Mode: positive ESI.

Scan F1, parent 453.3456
Ion at 100.113, int. 2932
Ion at 101.116, int. 343
Ion at 200.185, int. 358
Ion at 209.167, int. 3527 C12H21N2O+
Ion at 210.175, int. 386
Ion at 227.177, int. 9999 C12H23N2O2+
Ion at 228.179, int. 1106
Ion at 229.183, int. 338
Ion at 360.250, int. 291
Ion at 396.142, int. 391
Assignment: Best ion formula, uncertain: C24H45N4O4+. A better scan would help confirm this. (p = 0.69). RT 1.3 min.

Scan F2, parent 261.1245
Ion at 96.044, int. 1240 C5H6NO+
Ion at 107.051, int. 9999
Ion at 114.056, int. 2181 C5H8NO2+
Ion at 119.033, int. 1836
Ion at 136.076, int. 7748 C8H10NO+
Ion at 147.045, int. 989 C9H7O2+
Ion at 154.073, int. 4624 C7H10N2O2+•
Ion at 155.082, int. 1276 C7H11N2O2+
Ion at 188.089, int. 1633
Ion at 188.112, int. 1276
Assignment: Best ion formula, uncertain: C14H17N2O3+. Likely class: Carboxylic acids and derivatives. A better scan would help confirm this. (p = 0.85). RT 1.3 min.

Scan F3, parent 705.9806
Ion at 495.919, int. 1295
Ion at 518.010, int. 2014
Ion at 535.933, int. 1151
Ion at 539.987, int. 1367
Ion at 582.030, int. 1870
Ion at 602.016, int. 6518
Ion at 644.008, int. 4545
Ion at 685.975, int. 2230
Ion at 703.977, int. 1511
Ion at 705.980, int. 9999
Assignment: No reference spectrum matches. No formula scored well. Precursor loses HF to 685.975. RT 1.7 min.

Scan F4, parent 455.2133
Ion at 167.080, int. 1256
Ion at 169.132, int. 1767
Ion at 181.107, int. 1459
Ion at 209.099, int. 1054
Ion at 213.101, int. 1033 C13H13N2O+
Ion at 215.140, int. 9999 C10H19N2O3+
Ion at 216.146, int. 1715
Ion at 241.087, int. 1310 C15H13O3+
Ion at 257.135, int. 1256 C8H21N2O7+
Ion at 292.132, int. 1278
Assignment: C20H31N4O8+; most likely C20H30N4O8 as [M+H]+. No structure assigned. A better scan would help confirm this. (p = 0.82). RT 2.2 min.
Ranked candidates for C20H30N4O8 [M+H]+: CC(C)C(NC(=O)C1CCCN1C(=O)C(CCC(=O)O)NC(=O)C1CCC(=O)N1)C(=O)O (in silico) (18%); none of these (82%)

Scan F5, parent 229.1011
Ion at 98.061, int. 111
Ion at 111.054, int. 145
Ion at 114.059, int. 198
Ion at 116.106, int. 107
Ion at 125.072, int. 3125 C6H9N2O+
Ion at 126.073, int. 217
Ion at 153.069, int. 235
Ion at 153.103, int. 1121 C8H13N2O+ loss of C2H4OS
Ion at 181.098, int. 9999 C9H13N2O2+ loss of CH4S
Ion at 182.101, int. 1346
Assignment: Tentatively cyclo(methionylpropyl), CSCCC1NC(=O)C2CCCN2C1=O or a related isomer (C10H16N2O2S, [M+H]+). (p = 0.60). RT 2.3 min.
Ranked candidates for C10H16N2O2S [M+H]+: cyclo(methionylpropyl), CSCCC1NC(=O)C2CCCN2C1=O (60%); none of these (40%)

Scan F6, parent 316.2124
Ion at 101.024, int. 759 C4H5O3+
Ion at 102.091, int. 9999 C5H12NO+
Ion at 115.037, int. 759
Ion at 117.044, int. 633
Ion at 123.117, int. 3933 C9H15+
Ion at 141.096, int. 859
Ion at 159.119, int. 895
Ion at 173.129, int. 3735
Ion at 173.832, int. 787
Ion at 316.210, int. 3274 C16H30NO5+ precursor
Assignment: Best ion formula, uncertain: C16H30NO5+. A better scan would help confirm this. (p = 0.90). RT 2.3 min.

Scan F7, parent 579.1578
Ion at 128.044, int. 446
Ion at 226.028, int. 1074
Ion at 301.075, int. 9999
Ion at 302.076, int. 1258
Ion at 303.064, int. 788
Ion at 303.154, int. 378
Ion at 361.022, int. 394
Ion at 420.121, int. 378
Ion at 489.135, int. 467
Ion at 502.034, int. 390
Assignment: Best ion formula, uncertain: C36H30NaO2P2+. A better scan would help confirm this. RT 2.6 min.

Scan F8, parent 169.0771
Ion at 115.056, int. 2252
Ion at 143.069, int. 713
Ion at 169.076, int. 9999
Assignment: Best ion formula, uncertain: C11H9N2+. A better scan would help confirm this. RT 2.6 min.

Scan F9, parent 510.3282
Ion at 146.089, int. 1260
Ion at 171.147, int. 2247
Ion at 179.074, int. 1004 C13H9N+•
Ion at 197.129, int. 1055 C10H17N2O2+
Ion at 199.150, int. 1217 C15H19+
Ion at 213.125, int. 9999 C10H17N2O3+
Ion at 214.129, int. 1421
Ion at 258.084, int. 817 C8H12N5O5+
Ion at 362.682, int. 936
Ion at 435.992, int. 842
Assignment: Best ion formula, uncertain: C25H44N5O6+. (p = 0.61). RT 2.7 min.

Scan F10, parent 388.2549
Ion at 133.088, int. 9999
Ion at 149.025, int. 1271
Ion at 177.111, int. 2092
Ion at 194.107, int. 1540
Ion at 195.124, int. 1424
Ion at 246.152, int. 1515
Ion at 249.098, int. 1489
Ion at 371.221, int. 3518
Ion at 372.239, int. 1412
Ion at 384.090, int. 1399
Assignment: Best ion formula, uncertain: C16H38NO9+. Some main peaks are unassigned, so the spectrum may be mixed. RT 2.7 min.

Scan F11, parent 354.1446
Ion at 130.065, int. 4189 C9H8N+
Ion at 134.060, int. 2358 C8H8NO+
Ion at 150.055, int. 9804 C8H8NO2+
Ion at 152.070, int. 9999 C8H10NO2+
Ion at 153.077, int. 2108
Ion at 159.089, int. 2331
Ion at 225.088, int. 2688 C10H13N2O4+
Ion at 249.105, int. 2095
Ion at 275.116, int. 4440 C15H17NO4+•
Ion at 279.112, int. 3635 C17H15N2O2+ loss of C2H5NO2
Assignment: Best ion formula, uncertain: C19H20N3O4+. (p = 0.54). RT 2.8 min.

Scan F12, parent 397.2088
Ion at 141.069, int. 2364 C11H9+
Ion at 169.069, int. 2993
Ion at 183.079, int. 3574
Ion at 183.151, int. 5117
Ion at 229.159, int. 9999 C16H21O+
Ion at 238.118, int. 1689 C11H16N3O3+
Ion at 266.115, int. 3115
Ion at 267.110, int. 1256 C11H15N4O4+
Ion at 351.205, int. 1689 C17H27N4O4+ loss of CH2O2
Ion at 394.218, int. 992
Assignment: C18H29N4O6+; most likely C18H28N4O6 as [M+H]+. No structure assigned. Likely class: Polypeptides. A better scan would help confirm this. (p = 0.90). RT 2.8 min.
Ranked candidates for C18H28N4O6 [M+H]+: CCC(C)C(NC(=O)C1CCCN1C(=O)CNC(=O)C1CCC(=O)N1)C(=O)O (in silico) (11%); CC(C)CC(NC(=O)C1CCCN1C(=O)CNC(=O)C1CCC(=O)N1)C(=O)O (in silico) (6%); none of these (83%)

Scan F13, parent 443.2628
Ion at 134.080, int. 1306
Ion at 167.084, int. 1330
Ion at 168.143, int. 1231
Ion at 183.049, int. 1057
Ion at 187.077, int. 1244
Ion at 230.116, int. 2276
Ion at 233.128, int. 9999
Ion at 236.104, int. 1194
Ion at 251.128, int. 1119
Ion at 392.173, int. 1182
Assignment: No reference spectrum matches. No formula scored well. Small ions: 134.080 C5H12NO3+. RT 2.8 min.

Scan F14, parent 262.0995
Ion at 111.054, int. 282
Ion at 146.142, int. 191
Ion at 197.144, int. 216
Ion at 211.069, int. 242
Ion at 217.077, int. 2602 C15H9N2+ loss of CH3NO
Ion at 219.090, int. 647 C15H11N2+ loss of HNCO
Ion at 220.091, int. 262
Ion at 235.086, int. 420 C15H11N2O+ loss of HCN
Ion at 236.084, int. 242 C14H10N3O+ loss of C2H2
Ion at 262.100, int. 9999 C16H12N3O+ precursor
Assignment: Best ion formula, uncertain: C16H12N3O+. A better scan would help confirm this. (p = 0.73). RT 2.9 min.

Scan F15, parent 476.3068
Ion at 133.087, int. 9999 C6H13O3+
Ion at 177.114, int. 1806 C11H15NO+•
Ion at 187.078, int. 710
Ion at 216.125, int. 627
Ion at 219.124, int. 684 C10H19O5+
Ion at 283.087, int. 748
Ion at 283.184, int. 665
Ion at 319.093, int. 665
Ion at 331.215, int. 767
Ion at 459.283, int. 672 C20H43O11+ loss of NH3
Assignment: [M+NH4]+ of C20H42O11; best candidate, uncertain: decaethylene glycol, OCCOCCOCCOCCOCCOCCOCCOCCOCCOCCO. (p = 0.52). RT 3.0 min.
Ranked candidates for C20H42O11 [M+NH4]+: decaethylene glycol, OCCOCCOCCOCCOCCOCCOCCOCCOCCOCCO (52%); none of these (48%)

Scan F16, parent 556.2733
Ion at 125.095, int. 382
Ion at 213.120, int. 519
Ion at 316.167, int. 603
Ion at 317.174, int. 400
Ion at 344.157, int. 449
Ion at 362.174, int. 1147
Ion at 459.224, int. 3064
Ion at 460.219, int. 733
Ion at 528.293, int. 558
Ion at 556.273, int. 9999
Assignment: C26H39N5NaO7+; most likely C26H39N5O7 as [M+Na]+. No structure assigned. Another ion of the same compound would help confirm this. (p = 0.72). RT 3.0 min.

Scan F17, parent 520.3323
Ion at 131.072, int. 1258
Ion at 133.087, int. 9999 C6H13O3+ (*CCOCCOCCO)
Ion at 177.113, int. 3371 C8H17O4+ (*CCOCCOCCOCCO)
Ion at 211.143, int. 1167
Ion at 213.123, int. 2776
Ion at 214.130, int. 1297
Ion at 227.102, int. 1193
Ion at 236.080, int. 1323
Ion at 256.140, int. 1258 C9H22NO7+
Ion at 434.879, int. 1595
Assignment: [M+NH4]+ of C22H46O12, probably undecaethylene glycol, OCCOCCOCCOCCOCCOCCOCCOCCOCCOCCOCCO. Likely class: Organooxygen compounds. (p = 0.83). RT 3.1 min.
Ranked candidates for C22H46O12 [M+NH4]+: undecaethylene glycol, OCCOCCOCCOCCOCCOCCOCCOCCOCCOCCOCCO (83%); none of these (17%)

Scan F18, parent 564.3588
Ion at 133.087, int. 9999 C6H13O3+ (*CCOCCOCCO)
Ion at 134.092, int. 1045
Ion at 177.112, int. 2949 C8H17O4+ (*CCOCCOCCOCCO)
Ion at 181.143, int. 397
Ion at 219.142, int. 370
Ion at 221.138, int. 1250 C10H21O5+ (*CCOCCOCCOCCOCCO)
Ion at 265.104, int. 391
Ion at 309.186, int. 391
Ion at 547.329, int. 1843 C24H51O13+ loss of NH3
Ion at 548.340, int. 565
Assignment: [M+NH4]+ of C24H50O13, probably dodecaethylene glycol, OCCOCCOCCOCCOCCOCCOCCOCCOCCOCCOCCOCCO. Likely class: Organooxygen compounds. (p = 0.77). RT 3.2 min.
Ranked candidates for C24H50O13 [M+NH4]+: dodecaethylene glycol, OCCOCCOCCOCCOCCOCCOCCOCCOCCOCCOCCOCCO (77%); none of these (23%)

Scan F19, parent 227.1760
Ion at 100.114, int. 4140
Ion at 111.045, int. 1872
Ion at 134.106, int. 1750
Ion at 141.116, int. 2956
Ion at 154.122, int. 2287 C9H16NO+ loss of C3H7NO
Ion at 182.155, int. 9999 C11H20NO+ loss of CH3NO
Ion at 183.157, int. 1943
Ion at 199.180, int. 5312 C11H23N2O+ loss of CO
Ion at 200.183, int. 3430
Ion at 210.160, int. 2207
Assignment: Best ion formula, uncertain: C12H23N2O2+. (p = 0.60). RT 3.2 min.

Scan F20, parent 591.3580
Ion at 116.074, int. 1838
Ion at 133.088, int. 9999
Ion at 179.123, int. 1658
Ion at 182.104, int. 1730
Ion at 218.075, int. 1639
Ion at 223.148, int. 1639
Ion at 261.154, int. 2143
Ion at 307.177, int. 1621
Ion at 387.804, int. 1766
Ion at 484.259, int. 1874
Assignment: Best ion formula, uncertain: C26H55O14+. A better scan would help confirm this. Some main peaks are unassigned, so the spectrum may be mixed. RT 3.3 min.

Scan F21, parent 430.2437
Ion at 99.043, int. 440 C5H7O2+
Ion at 102.093, int. 482
Ion at 115.038, int. 1218 C5H7O3+ (*C(=O)CCC(=O)OC)
Ion at 123.117, int. 1153 C9H15+
Ion at 159.065, int. 3537 C7H11O4+ (*CCOC(=O)CCC(=O)OC)
Ion at 176.094, int. 321
Ion at 216.124, int. 9999 C10H18NO4+
Ion at 217.127, int. 1110
Ion at 242.137, int. 464 C12H20NO4+
Ion at 430.243, int. 498 C21H36NO8+ precursor
Assignment: [M+H]+ of C21H35NO8, probably COC(=O)CCC(=O)OCCN1C(C)(C)CC(OC(=O)CCC(=O)OC)CC1(C)C. Likely class: Carboxylic acids and derivatives. (p = 0.78). RT 3.3 min.
Ranked candidates for C21H35NO8 [M+H]+: COC(=O)CCC(=O)OCCN1C(C)(C)CC(OC(=O)CCC(=O)OC)CC1(C)C (78%); none of these (22%)

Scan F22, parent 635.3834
Ion at 131.070, int. 1689 C6H11O3+
Ion at 133.086, int. 9999 C6H13O3+ (*CCOCCOCCO)
Ion at 134.090, int. 3379
Ion at 177.112, int. 2805 C8H17O4+ (*CCOCCOCCOCCO)
Ion at 251.130, int. 1345
Ion at 333.037, int. 1046
Ion at 405.999, int. 1046
Ion at 411.191, int. 1265
Ion at 449.696, int. 1230
Ion at 466.675, int. 1058
Assignment: [M+H]+ of C28H58O15, probably HO-PEG14-OH, OCCOCCOCCOCCOCCOCCOCCOCCOCCOCCOCCOCCOCCOCCO. Likely class: Organooxygen compounds. (p = 0.83). RT 3.3 min.
Ranked candidates for C28H58O15 [M+H]+: HO-PEG14-OH, OCCOCCOCCOCCOCCOCCOCCOCCOCCOCCOCCOCCOCCOCCO (83%); none of these (17%)

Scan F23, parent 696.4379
Ion at 131.074, int. 1698
Ion at 133.086, int. 9999 C6H13O3+ (*CCOCCOCCO)
Ion at 159.106, int. 1017
Ion at 175.101, int. 1153
Ion at 177.113, int. 3584 C8H17O4+ (*CCOCCOCCOCCO)
Ion at 221.140, int. 2080 C10H21O5+ (*CCOCCOCCOCCOCCO)
Ion at 265.167, int. 1535 C15H23NO3+•
Ion at 397.240, int. 1199
Ion at 679.413, int. 4472 C30H63O16+ loss of NH3
Ion at 696.438, int. 1944 C30H66NO16+ precursor
Assignment: [M+NH4]+ of C30H62O16, probably HO-PEG15-OH, OCCOCCOCCOCCOCCOCCOCCOCCOCCOCCOCCOCCOCCOCCOCCO. Likely class: Organooxygen compounds. (p = 0.89). RT 3.4 min.
Ranked candidates for C30H62O16 [M+NH4]+: HO-PEG15-OH, OCCOCCOCCOCCOCCOCCOCCOCCOCCOCCOCCOCCOCCOCCOCCO (89%); none of these (11%)

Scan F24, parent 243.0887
Ion at 103.060, int. 1918
Ion at 145.074, int. 2008
Ion at 154.120, int. 1644
Ion at 170.072, int. 2856 C10H8N3+ loss of C2H3NO2
Ion at 172.088, int. 9999 C10H10N3+ loss of C2HNO2
Ion at 198.068, int. 9584 C11H8N3O+ loss of CH3NO
Ion at 199.072, int. 2331
Ion at 200.078, int. 1504
Ion at 216.081, int. 7670
Ion at 243.090, int. 8012 C12H11N4O2+ precursor
Assignment: [M+H]+ of C12H10N4O2, probably lumichrome, Cc1cc2nc3[nH]c(=O)[nH]c(=O)c3nc2cc1C. Likely class: Pteridines and derivatives. (p = 0.84). RT 3.4 min.
Ranked candidates for C12H10N4O2 [M+H]+: lumichrome, Cc1cc2nc3[nH]c(=O)[nH]c(=O)c3nc2cc1C (84%); none of these (16%)

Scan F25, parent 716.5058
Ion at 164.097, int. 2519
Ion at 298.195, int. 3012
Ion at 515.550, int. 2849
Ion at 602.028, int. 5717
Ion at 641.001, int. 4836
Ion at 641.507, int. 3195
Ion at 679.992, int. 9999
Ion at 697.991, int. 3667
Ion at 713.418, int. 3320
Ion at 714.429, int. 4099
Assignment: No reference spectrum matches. No formula scored well. RT 3.4 min.

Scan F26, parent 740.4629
Ion at 133.086, int. 9999 C6H13O3+
Ion at 134.087, int. 908
Ion at 175.095, int. 890 C8H15O4+
Ion at 177.113, int. 5185 C8H17O4+
Ion at 221.134, int. 2060 C17H17+
Ion at 265.158, int. 1147 C19H21O+
Ion at 309.195, int. 1135 C17H27NO4+•
Ion at 723.432, int. 3571
Ion at 724.432, int. 2812 C31H66NO17+ loss of CH4
Ion at 740.460, int. 4421 C32H70NO17+ precursor
Assignment: Best ion formula, uncertain: C32H70NO17+. Likely class: Organooxygen compounds. (p = 0.75). RT 3.4 min.

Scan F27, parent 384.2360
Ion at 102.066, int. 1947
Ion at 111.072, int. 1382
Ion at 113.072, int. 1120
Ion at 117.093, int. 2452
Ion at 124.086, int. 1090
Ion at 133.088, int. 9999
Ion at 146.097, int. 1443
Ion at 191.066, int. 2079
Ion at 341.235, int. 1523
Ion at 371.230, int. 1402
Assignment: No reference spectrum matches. No formula scored well. Small ions: 146.097 C10H12N+, 113.072 C5H9N2O+. RT 3.5 min.

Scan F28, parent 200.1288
Ion at 95.089, int. 2329
Ion at 96.082, int. 1236 C6H10N+
Ion at 110.062, int. 1378
Ion at 112.113, int. 9999 C7H14N+ loss of C3H4O3
Ion at 122.101, int. 979
Ion at 136.113, int. 3252 C9H14N+ loss of CH2O2 + H2O
Ion at 137.116, int. 1767
Ion at 154.125, int. 5590
Ion at 155.129, int. 837
Ion at 158.115, int. 1368
Assignment: Best ion formula, uncertain: C10H18NO3+. This spectrum alone may not be enough to confirm it. (p = 0.53). RT 3.5 min.

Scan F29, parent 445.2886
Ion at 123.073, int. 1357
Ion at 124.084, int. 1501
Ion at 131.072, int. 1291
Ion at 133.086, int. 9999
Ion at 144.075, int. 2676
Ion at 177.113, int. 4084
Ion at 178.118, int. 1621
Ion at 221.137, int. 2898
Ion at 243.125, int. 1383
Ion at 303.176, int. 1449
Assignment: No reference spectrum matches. No formula scored well. RT 3.6 min.

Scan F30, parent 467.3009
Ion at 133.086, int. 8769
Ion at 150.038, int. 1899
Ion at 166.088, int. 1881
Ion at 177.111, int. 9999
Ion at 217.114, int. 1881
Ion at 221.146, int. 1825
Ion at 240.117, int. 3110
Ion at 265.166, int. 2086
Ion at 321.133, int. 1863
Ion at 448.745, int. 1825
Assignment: Best ion formula, uncertain: C26H43O7+. Some main peaks are unassigned, so the spectrum may be mixed. RT 3.6 min.

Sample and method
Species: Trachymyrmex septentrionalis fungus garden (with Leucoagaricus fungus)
MS platform: maXis
Extract: dichloromethane-methanol 2:1
Setting: North Carolina (colony collection site)
Method: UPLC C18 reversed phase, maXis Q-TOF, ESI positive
Latitude and longitude as deposited: 34.58 N, 78.45 W
Health: healthy
Material: fungus garden
Title: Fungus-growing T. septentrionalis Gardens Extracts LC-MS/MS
